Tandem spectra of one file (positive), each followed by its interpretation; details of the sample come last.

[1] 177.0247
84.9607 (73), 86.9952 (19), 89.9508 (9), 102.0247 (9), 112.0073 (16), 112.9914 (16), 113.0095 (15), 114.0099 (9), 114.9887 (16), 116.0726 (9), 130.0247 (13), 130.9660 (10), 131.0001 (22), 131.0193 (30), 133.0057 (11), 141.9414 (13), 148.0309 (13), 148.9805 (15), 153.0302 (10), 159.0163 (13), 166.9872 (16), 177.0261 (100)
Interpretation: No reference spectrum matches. Formula: undetermined. Precursor loses CH2O2 to 131.0193, CH2O2 + H2O to 113.0095. Observed at 89 s.

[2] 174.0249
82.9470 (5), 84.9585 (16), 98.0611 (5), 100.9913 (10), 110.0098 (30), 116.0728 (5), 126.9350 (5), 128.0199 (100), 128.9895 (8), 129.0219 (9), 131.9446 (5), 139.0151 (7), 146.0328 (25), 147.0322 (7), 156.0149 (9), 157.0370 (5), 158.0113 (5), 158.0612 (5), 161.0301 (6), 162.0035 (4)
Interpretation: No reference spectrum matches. Formula: undetermined. Precursor loses CH2O2 to 128.0199, CH2O2 + H2O to 110.0098. Small ions: 98.0611 C5H8NO+. Observed at 88 s.

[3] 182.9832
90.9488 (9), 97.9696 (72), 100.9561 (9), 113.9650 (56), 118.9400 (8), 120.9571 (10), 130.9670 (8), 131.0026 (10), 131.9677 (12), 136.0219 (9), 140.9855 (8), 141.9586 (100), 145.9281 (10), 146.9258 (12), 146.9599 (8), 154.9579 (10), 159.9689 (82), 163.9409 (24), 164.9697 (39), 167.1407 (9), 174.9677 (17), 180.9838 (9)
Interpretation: Likely inorganic or metal-containing ion. Observed at 93 s.

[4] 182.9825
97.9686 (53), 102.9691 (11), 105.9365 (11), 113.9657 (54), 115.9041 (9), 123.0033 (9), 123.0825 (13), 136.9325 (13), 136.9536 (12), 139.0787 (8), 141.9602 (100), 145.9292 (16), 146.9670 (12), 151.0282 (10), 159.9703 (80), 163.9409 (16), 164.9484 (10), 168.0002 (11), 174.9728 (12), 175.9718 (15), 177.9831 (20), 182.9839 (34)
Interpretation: Likely inorganic or metal-containing ion. Observed at 91 s.

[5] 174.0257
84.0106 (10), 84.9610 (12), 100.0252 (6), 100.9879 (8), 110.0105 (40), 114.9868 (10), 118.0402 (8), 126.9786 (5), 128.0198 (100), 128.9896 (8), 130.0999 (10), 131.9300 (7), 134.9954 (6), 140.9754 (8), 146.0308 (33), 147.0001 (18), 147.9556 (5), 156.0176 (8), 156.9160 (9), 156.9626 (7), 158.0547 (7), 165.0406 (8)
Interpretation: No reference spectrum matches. Formula: undetermined. Precursor loses CO to 146.0308, CH2O2 to 128.0198, CH2O2 + H2O to 110.0105. Small ions: 118.0402 C6H4N3+. Observed at 96 s.

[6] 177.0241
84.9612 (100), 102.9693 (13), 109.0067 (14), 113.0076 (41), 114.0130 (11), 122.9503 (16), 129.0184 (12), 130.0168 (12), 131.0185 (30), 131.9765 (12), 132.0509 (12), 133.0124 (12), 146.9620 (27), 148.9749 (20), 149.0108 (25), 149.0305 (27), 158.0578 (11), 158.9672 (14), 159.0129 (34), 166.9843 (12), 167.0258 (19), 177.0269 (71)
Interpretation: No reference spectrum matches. Formula: undetermined. Precursor loses CO to 149.0305, CH2O2 to 131.0185, CH2O2 + H2O to 113.0076. Observed at 94 s.

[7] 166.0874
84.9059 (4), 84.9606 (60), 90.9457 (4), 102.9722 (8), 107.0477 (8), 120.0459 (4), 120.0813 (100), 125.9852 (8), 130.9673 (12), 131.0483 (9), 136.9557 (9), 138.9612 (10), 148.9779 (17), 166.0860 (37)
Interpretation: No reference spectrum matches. Formula: undetermined. Precursor loses CH2O2 to 120.0813. Small ions: 120.0813 C8H10N+. Possible markers: 120.0813 (phenylalanine immonium). Observed at 100 s.

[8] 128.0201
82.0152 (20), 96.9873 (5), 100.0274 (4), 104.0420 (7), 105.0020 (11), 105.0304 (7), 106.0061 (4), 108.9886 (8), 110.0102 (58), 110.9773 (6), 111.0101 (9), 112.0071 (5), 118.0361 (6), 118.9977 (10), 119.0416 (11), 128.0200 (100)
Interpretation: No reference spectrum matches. Formula: undetermined. Precursor loses H2O to 110.0102, CH2O2 to 82.0152. Observed at 96 s.

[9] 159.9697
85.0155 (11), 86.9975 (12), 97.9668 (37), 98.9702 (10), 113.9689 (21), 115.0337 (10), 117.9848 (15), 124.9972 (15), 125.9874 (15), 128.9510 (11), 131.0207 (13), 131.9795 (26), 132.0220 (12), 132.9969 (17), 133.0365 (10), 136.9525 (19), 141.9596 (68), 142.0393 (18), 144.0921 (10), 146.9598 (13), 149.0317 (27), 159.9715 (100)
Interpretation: Ion formula probably C4H2NO4S+. A better scan would help confirm this. Much of the strong signal is not assigned to this ion. Observed at 88 s.

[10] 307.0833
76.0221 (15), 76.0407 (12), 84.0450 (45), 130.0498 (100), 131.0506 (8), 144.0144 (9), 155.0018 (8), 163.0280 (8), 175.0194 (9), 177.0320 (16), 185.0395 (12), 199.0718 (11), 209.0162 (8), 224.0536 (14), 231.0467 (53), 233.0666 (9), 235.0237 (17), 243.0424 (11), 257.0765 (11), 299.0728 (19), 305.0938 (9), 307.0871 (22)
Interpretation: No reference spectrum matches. Formula: undetermined. Small ions: 84.0450 C4H6NO+. Possible markers: 84.0450 (glutamate or glutamine fragment). Observed at 98 s.

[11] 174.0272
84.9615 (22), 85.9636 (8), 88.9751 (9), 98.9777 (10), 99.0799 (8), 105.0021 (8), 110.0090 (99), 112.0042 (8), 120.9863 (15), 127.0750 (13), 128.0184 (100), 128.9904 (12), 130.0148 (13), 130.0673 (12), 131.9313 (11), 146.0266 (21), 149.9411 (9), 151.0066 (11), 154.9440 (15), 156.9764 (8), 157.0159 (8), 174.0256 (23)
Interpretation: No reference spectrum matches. Formula: undetermined. Small ions: 112.0042 C4H2NO3+. Observed at 89 s.

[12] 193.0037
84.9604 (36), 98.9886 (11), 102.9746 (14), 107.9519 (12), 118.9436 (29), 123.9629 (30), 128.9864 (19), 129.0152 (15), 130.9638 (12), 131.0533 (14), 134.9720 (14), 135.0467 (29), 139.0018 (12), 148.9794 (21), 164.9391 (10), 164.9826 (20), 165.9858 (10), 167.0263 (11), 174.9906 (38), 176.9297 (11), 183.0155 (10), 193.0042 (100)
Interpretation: Likely inorganic or metal-containing ion. Observed at 98 s.

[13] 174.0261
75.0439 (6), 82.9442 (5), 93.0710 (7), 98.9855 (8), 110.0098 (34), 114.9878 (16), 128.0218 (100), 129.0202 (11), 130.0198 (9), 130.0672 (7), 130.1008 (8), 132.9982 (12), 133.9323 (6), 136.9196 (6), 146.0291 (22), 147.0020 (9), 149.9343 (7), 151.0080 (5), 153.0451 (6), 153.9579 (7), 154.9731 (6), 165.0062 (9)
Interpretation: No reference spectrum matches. Formula: undetermined. Precursor loses CH2O2 to 128.0218, CH2O2 + H2O to 110.0098. Observed at 92 s.

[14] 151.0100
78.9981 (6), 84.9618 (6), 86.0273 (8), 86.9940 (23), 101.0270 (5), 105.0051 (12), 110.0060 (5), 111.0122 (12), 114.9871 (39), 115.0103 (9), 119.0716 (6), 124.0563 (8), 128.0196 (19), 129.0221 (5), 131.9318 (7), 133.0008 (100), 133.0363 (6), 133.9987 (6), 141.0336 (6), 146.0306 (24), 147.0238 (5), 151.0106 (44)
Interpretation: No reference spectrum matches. Formula: undetermined. Precursor loses H2O to 133.0008, CH2O2 to 105.0051, CH2O2 + H2O to 86.9940. Observed at 98 s.

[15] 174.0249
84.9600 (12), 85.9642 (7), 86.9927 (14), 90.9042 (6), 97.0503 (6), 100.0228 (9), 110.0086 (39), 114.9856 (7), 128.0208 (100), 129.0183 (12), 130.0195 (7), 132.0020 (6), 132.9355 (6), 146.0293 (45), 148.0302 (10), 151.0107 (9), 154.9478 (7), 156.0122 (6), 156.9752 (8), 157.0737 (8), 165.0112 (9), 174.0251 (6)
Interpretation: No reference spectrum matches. Formula: undetermined. Precursor loses CH2O2 to 128.0208, CH2O2 + H2O to 110.0086. Observed at 87 s.

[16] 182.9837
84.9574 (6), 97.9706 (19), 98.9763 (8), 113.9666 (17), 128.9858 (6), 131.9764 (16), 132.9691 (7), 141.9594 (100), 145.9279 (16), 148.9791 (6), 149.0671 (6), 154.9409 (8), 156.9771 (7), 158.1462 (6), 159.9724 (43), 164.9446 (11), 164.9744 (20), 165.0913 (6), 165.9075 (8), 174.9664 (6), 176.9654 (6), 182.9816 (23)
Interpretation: Likely inorganic or metal-containing ion. Observed at 92 s.

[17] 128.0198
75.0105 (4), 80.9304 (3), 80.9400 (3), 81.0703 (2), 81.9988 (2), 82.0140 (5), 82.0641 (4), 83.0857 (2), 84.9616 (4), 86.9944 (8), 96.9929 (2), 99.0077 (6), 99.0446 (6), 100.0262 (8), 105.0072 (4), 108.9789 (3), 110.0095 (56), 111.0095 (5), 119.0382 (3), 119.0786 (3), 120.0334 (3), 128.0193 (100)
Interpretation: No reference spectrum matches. Formula: undetermined. Precursor loses H2O to 110.0095, CO to 100.0262. Small ions: 99.0077 C4H3O3+. Observed at 91 s.

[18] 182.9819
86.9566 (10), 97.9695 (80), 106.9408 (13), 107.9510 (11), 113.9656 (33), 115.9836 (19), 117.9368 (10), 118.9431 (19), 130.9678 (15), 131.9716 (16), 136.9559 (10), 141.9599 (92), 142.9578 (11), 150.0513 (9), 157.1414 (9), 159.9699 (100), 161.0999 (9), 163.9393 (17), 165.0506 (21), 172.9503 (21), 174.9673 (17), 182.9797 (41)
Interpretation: Likely inorganic or metal-containing ion. Observed at 86 s.

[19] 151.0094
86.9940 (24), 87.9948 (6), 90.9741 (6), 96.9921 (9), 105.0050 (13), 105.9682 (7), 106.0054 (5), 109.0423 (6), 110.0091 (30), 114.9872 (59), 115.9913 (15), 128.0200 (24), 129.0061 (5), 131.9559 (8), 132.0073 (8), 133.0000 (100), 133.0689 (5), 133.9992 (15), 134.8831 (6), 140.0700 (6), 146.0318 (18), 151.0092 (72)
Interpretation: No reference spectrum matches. Formula: undetermined. Precursor loses H2O to 133.0000, CH2O2 to 105.0050, CH2O2 + H2O to 86.9940. Observed at 95 s.

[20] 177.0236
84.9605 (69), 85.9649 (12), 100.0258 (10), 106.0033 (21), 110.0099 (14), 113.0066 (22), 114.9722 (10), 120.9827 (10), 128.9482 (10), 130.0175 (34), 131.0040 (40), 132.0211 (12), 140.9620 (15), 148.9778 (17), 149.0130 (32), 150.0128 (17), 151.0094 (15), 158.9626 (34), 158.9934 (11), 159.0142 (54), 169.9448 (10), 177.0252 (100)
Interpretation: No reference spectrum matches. Formula: undetermined. Precursor loses H2O to 159.0142, HCN to 150.0128. Observed at 93 s.

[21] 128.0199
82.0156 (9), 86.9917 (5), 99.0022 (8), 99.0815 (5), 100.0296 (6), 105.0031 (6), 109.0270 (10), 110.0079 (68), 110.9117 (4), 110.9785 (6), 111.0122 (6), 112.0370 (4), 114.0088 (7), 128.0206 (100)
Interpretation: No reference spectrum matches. Formula: undetermined. Precursor loses CH2O2 to 82.0156. Observed at 97 s.

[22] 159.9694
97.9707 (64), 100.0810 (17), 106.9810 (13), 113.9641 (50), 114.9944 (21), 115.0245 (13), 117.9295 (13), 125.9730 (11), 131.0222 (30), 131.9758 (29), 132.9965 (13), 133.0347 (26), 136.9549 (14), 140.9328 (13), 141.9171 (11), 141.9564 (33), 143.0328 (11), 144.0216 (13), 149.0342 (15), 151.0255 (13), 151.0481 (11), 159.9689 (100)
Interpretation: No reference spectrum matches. Formula: undetermined. Precursor loses CO to 131.9758, CH2O2 to 113.9641. Observed at 90 s.

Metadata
Source: Mus musculus
MS platform: maXis 4G
Preparation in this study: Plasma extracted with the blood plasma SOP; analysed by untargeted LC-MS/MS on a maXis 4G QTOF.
Run details: group: germ-free mouse
Title: Nobel twin study blood plasma
Keywords: blood, serum, twins, NAFLD, Cirrhosis
